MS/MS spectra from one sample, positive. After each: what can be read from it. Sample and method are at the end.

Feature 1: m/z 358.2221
81.0705 [15%] "C6H9+"; 85.0292 [12%] "C4H5O2+"; 95.0863 [19%] "C7H11+"; 99.0446 [32%] "C5H7O2+";
109.1017 [21%] "C8H13+"; 119.0860 [14%] "C9H11+"; 123.0807 [25%] "C8H11O+"; 123.1169 [16%] "C9H15+";
133.1015 [12%] "C10H13+"; 157.1019 [14%] "C12H13+"; 183.1019 [30%] "C10H15O3+ (C8H17NO3 lost)"; 207.1013 [14%];
215.1277 [100%] "C11H19O4+ (C7H13NO2 lost)"; 225.1125 [16%] "C12H17O4+ (C6H15NO2 lost)"; 241.2361 [15%]; 253.1057 [41%];
263.1427 [14%]; 278.1910 [19%]; 281.1517 [26%]; 291.1969 [12%];
295.1682 [13%]; 341.1722 [12%]
Call: Likely formula C18H28O6 ([M+NH4]+, ion C18H32NO6+). This scan alone may not settle the call. It comes off at 607 s.

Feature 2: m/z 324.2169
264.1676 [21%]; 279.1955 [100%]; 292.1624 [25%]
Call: The ion is C18H30NO4+. It comes off at 609 s.

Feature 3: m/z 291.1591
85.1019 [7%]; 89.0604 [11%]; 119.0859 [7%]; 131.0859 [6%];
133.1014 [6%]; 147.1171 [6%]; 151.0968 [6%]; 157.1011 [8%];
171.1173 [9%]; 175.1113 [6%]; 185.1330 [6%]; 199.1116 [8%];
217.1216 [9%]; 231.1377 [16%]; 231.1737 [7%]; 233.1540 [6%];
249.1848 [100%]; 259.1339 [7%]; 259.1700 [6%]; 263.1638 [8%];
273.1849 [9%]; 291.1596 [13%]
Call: The ion is C17H23O4+. Some main peaks are unassigned, so the spectrum may be mixed. It comes off at 610 s.

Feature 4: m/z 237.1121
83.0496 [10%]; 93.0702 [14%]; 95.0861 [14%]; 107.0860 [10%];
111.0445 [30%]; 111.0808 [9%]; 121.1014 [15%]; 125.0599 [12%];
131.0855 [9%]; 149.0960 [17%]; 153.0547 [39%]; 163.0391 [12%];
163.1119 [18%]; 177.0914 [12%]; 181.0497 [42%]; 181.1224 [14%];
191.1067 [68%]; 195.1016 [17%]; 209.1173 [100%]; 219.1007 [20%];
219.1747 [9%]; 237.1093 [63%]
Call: Precursor loses CO to 209.1173, CH2O2 to 191.1067, C4H8 to 181.0497, C2H2O3 to 163.1119. Low-mass fragments fit 163.1119 C11H15O+, 153.0547 C8H9O3+, 131.0855 C10H11+, 125.0599 C7H9O2+, 121.1014 C9H13+, 111.0808 C7H11O+, 111.0445 C6H7O2+, 107.0860 C8H11+, 95.0861 C7H11+, 93.0702 C7H9+, 83.0496 C5H7O+. It comes off at 610 s.

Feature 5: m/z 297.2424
81.0704 [17%] "C6H9+"; 83.0862 [12%] "C6H11+"; 95.0860 [39%] "C7H11+"; 107.0859 [23%] "C8H11+ (C10H22O3 lost)";
109.1015 [97%] "C8H13+ (C10H20O3 lost)"; 111.0809 [15%] "C7H11O+ (C11H22O2 lost)"; 111.1173 [11%] "C8H15+ (C10H18O3 lost)"; 121.1014 [24%] "C9H13+ (C9H20O3 lost)";
123.1171 [29%] "C9H15+ (C9H18O3 lost)"; 135.1171 [16%] "C10H15+ (C8H18O3 lost)"; 137.0962 [47%] "C9H13O+ (C9H20O2 lost)"; 137.1326 [12%] "C10H17+ (C8H16O3 lost)";
139.1118 [19%] "C9H15O+ (C9H18O2 lost)"; 149.1326 [43%] "C11H17+ (C7H16O3 lost)"; 151.1120 [11%] "C10H15O+ (C8H18O2 lost)"; 151.1481 [14%] "C11H19+ (C7H14O3 lost)";
203.1795 [18%] "C15H23+ (C3H10O3 lost)"; 233.2264 [20%] "C17H29+ (CH2O2 + H2O lost)"; 237.1277 [13%]; 243.2109 [12%] "C18H27+ (3 H2O lost)";
261.2216 [17%] "C18H29O+ (2 H2O lost)"; 279.2318 [100%]
Call: Likely formula C18H32O3 ([M+H]+, ion C18H33O3+). It comes off at 613 s.

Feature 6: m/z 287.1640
95.0860 [17%] "C7H11+ (C11H12O3 lost)"; 129.0184 [32%]; 133.1012 [19%] "C10H13+ (C8H10O3 lost)"; 139.0026 [24%];
143.0340 [39%]; 145.1010 [22%] "C11H13+ (C7H10O3 lost)"; 157.1012 [27%] "C12H13+ (C6H10O3 lost)"; 159.1167 [15%] "C12H15+ (C6H8O3 lost)";
171.0295 [19%]; 171.1172 [30%] "C13H15+ (C5H8O3 lost)"; 185.1329 [23%] "C14H17+ (C4H6O3 lost)"; 199.1112 [20%];
199.1486 [24%] "C15H19+ (C3H4O3 lost)"; 209.1327 [16%] "C16H17+ (C2H6O3 lost)"; 213.1275 [55%] "C15H17O+ (C3H6O2 lost)"; 227.1075 [24%] "C15H15O2+ (C3H8O lost)";
227.1428 [62%]; 255.1380 [32%] "C17H19O2+ (CH4O lost)"; 259.1330 [100%] "C16H19O3+ (C2H4 lost)"; 269.1544 [29%] "C18H21O2+ (H2O lost)";
269.1869 [18%]; 287.1642 [90%] "C18H23O3+ precursor"
Call: The ion is C18H23O3+. This scan alone may not settle the call. It comes off at 614 s.

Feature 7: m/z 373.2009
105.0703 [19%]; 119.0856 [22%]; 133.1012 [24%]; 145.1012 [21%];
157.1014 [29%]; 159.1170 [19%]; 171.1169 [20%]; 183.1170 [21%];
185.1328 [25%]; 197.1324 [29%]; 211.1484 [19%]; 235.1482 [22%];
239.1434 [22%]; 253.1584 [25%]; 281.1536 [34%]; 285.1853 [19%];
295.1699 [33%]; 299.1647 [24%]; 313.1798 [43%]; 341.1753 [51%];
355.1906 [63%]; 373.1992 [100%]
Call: Precursor loses H2O to 355.1906, CH4O to 341.1753, C6H10O5 to 211.1484. Low-mass fragments fit 171.1169 C13H15+, 159.1170 C12H15+, 157.1014 C12H13+, 133.1012 C10H13+, 119.0856 C9H11+, 105.0703 C8H9+. It comes off at 614 s.

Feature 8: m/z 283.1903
75.0448 [48%] "C3H7O2+"; 81.0706 [5%] "C6H9+"; 83.0862 [3%] "C6H11+"; 95.0860 [5%] "C7H11+ (C9H16O4 lost)";
107.0861 [4%] "C8H11+ (C8H16O4 lost)"; 109.1016 [3%] "C8H13+ (C8H14O4 lost)"; 119.0861 [4%] "C9H11+ (C7H16O4 lost)"; 121.1016 [5%] "C9H13+ (C7H14O4 lost)";
131.0857 [3%] "C10H11+ (C6H16O4 lost)"; 133.1013 [3%] "C10H13+ (C6H14O4 lost)"; 149.0963 [3%] "C10H13O+ (C6H14O3 lost)"; 153.0913 [4%] "C9H13O2+ (C7H14O2 lost)";
181.1020 [3%] "C14H13+ (C2H14O4 lost)"; 183.1177 [3%] "C14H15+ (C2H12O4 lost)"; 195.1018 [37%] "C11H15O3+ (C5H12O lost)"; 223.1128 [6%];
223.1480 [8%]; 237.1646 [4%]; 251.1643 [29%] "C15H23O3+ (CH4O lost)"; 265.1606 [5%];
265.2167 [4%]; 283.1913 [100%] "C16H27O4+ precursor"
Call: Likely formula C16H26O4 ([M+H]+, ion C16H27O4+). It comes off at 615 s.

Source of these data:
Source given for the study: environmental samples
Mass spectrometer: Q Exactive
Preparation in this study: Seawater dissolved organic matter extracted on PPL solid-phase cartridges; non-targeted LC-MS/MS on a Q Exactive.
Extract: PPL solid-phase extraction
Setting: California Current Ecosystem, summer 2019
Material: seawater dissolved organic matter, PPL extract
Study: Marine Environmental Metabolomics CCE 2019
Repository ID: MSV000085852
